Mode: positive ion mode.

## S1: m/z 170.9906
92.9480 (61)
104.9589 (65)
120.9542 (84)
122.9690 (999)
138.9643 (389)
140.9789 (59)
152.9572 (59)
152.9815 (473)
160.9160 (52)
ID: Reads as inorganic or metal-containing ion. (p = 0.80). RT = 1291 s

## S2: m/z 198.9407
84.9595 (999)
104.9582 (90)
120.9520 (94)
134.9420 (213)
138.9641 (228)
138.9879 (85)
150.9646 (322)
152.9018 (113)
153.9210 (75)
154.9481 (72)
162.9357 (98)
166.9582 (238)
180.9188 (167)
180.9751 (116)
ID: Reads as inorganic or metal-containing ion. (p = 0.80). RT = 1255 s

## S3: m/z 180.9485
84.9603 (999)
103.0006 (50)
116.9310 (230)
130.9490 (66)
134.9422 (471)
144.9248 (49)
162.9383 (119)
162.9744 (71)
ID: Reads as inorganic or metal-containing ion. (p = 0.80). RT = 1291 s

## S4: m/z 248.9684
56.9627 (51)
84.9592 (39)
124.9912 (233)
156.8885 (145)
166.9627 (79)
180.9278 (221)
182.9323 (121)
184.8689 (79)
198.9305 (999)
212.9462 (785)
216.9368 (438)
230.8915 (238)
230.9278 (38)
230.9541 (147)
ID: Reads as inorganic or metal-containing ion. (p = 0.80). RT = 1282 s

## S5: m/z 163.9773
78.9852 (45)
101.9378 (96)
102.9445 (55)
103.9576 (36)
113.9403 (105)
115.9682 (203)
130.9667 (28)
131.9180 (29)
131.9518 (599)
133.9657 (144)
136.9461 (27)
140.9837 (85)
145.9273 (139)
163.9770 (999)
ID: Reads as inorganic or metal-containing ion. (p = 0.80). RT = 1252 s

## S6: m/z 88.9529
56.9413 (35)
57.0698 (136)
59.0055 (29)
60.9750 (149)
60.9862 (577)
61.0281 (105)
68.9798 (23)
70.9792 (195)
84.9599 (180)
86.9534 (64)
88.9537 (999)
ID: Reads as inorganic or metal-containing ion. (p = 0.80). RT = 1272 s

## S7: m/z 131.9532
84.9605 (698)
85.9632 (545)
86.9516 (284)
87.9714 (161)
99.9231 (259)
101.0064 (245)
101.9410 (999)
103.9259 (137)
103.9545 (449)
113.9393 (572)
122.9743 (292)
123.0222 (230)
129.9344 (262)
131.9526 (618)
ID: Reads as inorganic or metal-containing ion. (p = 0.80). RT = 1259 s

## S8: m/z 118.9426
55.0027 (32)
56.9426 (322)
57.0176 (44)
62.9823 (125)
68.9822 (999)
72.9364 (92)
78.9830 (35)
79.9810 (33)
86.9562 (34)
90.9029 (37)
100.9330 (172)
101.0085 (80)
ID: Reads as inorganic or metal-containing ion. (p = 0.80). RT = 1280 s

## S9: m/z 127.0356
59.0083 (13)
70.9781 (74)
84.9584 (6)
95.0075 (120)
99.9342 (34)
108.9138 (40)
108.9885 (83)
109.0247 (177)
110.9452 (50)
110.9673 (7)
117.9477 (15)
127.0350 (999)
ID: Likely magnesium adduct ion: MgC3H7N2O2+. A better scan would help confirm this. (p = 0.58). RT = 1271 s

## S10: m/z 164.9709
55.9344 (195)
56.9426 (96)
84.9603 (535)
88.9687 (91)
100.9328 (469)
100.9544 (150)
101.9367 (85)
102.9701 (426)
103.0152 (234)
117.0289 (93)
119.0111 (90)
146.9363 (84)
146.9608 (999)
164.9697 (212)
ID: Reads as inorganic or metal-containing ion. (p = 0.80). RT = 1269 s

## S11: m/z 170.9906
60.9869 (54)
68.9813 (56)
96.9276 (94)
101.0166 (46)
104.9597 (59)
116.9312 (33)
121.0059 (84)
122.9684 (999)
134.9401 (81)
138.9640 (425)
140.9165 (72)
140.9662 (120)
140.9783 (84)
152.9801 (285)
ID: Reads as inorganic or metal-containing ion. (p = 0.80). RT = 1260 s

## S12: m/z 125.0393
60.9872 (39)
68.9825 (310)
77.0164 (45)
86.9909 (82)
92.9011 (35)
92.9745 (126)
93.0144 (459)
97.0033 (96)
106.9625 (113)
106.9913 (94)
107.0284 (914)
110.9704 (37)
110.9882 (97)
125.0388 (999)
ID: Likely aluminium adduct ion: AlC2H10O4+. (p = 0.56). RT = 1257 s

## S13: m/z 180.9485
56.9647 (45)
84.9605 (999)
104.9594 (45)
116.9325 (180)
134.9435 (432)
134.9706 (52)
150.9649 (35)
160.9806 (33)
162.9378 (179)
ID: Reads as inorganic or metal-containing ion. (p = 0.80). RT = 1261 s

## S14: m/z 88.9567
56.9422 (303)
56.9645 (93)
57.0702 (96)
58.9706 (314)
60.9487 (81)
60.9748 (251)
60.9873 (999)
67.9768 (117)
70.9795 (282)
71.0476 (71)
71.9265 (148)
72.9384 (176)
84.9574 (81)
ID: Reads as inorganic or metal-containing ion. (p = 0.80). RT = 1285 s

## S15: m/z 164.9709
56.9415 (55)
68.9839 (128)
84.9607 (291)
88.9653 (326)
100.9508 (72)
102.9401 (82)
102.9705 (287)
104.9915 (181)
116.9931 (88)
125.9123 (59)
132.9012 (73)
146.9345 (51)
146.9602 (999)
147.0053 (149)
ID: Reads as inorganic or metal-containing ion. (p = 0.80). RT = 1299 s

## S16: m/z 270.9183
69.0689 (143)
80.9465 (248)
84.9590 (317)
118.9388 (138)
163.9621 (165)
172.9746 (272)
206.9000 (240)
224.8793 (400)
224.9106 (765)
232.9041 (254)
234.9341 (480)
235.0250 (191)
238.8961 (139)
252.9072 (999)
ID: Reads as inorganic or metal-containing ion. (p = 0.65). RT = 1268 s

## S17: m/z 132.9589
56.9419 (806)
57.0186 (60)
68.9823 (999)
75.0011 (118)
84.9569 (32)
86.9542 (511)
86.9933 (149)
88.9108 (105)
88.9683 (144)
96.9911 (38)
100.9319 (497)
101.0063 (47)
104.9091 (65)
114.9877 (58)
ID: Reads as inorganic or metal-containing ion. (p = 0.80). RT = 1260 s

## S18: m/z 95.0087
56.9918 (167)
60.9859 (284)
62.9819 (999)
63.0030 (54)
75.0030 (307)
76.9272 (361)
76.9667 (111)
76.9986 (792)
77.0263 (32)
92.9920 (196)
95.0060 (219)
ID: Neutral losses: H2O to 76.9986, HF to 75.0030, CH4O to 62.9819. Formula: undetermined. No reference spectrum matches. RT = 1272 s

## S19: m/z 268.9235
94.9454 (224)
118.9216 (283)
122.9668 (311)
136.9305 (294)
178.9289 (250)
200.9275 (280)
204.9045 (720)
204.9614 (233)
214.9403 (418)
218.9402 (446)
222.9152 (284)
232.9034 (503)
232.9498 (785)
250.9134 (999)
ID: Reads as inorganic or metal-containing ion. (p = 0.65). RT = 1290 s

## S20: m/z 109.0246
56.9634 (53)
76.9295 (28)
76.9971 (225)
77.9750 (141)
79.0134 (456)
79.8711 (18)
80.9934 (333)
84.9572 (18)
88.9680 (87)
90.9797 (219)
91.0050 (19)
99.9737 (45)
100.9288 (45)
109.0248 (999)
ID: Neutral losses: C2H4 to 80.9934, CH2O to 79.0134, CH4O to 76.9971. Formula: undetermined. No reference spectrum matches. RT = 1256 s

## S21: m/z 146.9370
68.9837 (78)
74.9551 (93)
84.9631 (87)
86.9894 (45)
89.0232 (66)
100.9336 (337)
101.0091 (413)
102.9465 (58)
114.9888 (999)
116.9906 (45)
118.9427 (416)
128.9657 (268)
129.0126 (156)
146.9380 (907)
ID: Reads as inorganic or metal-containing ion. (p = 0.80). RT = 1276 s

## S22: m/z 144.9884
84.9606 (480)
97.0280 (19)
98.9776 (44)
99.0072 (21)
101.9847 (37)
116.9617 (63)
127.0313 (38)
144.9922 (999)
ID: Reads as inorganic or metal-containing ion. (p = 0.80). RT = 1258 s

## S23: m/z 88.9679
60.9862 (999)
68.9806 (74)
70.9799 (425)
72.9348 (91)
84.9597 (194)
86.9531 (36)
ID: Reads as inorganic or metal-containing ion. (p = 0.80). RT = 1273 s

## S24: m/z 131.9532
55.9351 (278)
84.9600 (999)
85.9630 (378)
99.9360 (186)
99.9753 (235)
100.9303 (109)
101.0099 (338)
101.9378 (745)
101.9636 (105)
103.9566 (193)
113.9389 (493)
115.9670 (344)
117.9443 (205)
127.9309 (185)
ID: Reads as inorganic or metal-containing ion. (p = 0.80). RT = 1289 s

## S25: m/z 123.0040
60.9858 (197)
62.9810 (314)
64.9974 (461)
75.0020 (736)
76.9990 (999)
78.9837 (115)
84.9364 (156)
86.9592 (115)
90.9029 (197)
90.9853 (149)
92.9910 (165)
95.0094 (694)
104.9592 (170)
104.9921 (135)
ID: Neutral losses: H2O to 104.9921, CO to 95.0094, CH2O2 to 76.9990. Formula: undetermined. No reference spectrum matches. RT = 1270 s

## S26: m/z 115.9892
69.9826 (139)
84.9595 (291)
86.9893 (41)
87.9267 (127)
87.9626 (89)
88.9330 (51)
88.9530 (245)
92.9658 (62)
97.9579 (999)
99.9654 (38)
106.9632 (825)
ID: Reads as inorganic or metal-containing ion. (p = 0.80). RT = 1276 s

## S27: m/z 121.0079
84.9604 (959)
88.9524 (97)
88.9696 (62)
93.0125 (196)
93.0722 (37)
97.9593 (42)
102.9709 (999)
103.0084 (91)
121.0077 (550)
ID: Reads as inorganic or metal-containing ion. (p = 0.80). RT = 1257 s

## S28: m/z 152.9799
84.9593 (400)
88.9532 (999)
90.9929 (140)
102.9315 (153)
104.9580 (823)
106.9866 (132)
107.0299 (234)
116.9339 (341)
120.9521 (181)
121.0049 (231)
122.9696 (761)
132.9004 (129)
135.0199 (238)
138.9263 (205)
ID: Reads as inorganic or metal-containing ion. (p = 0.80). RT = 1269 s

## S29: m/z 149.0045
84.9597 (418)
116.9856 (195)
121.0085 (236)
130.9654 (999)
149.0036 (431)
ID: Reads as inorganic or metal-containing ion. (p = 0.80). RT = 1279 s

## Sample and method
Organism: Mus musculus
Acquired on: 6545 Q-TOF LC/MS
Preparation in this study: BALF extracted with chloroform-methanol-water (1:3:1); LC-MS/MS on Agilent 6545 Q-TOF, Poroshell 120 SB-C18 column (2.1 x 100 mm, 2.7 um), positive electrospray.
Health: healthy
Extract: chloroform-methanol-water (1:3:1)
Latitude and longitude as deposited: 40.00 N, 83.02 W
Material: bronchoalveolar lavage fluid
Treatment: untreated control
Title: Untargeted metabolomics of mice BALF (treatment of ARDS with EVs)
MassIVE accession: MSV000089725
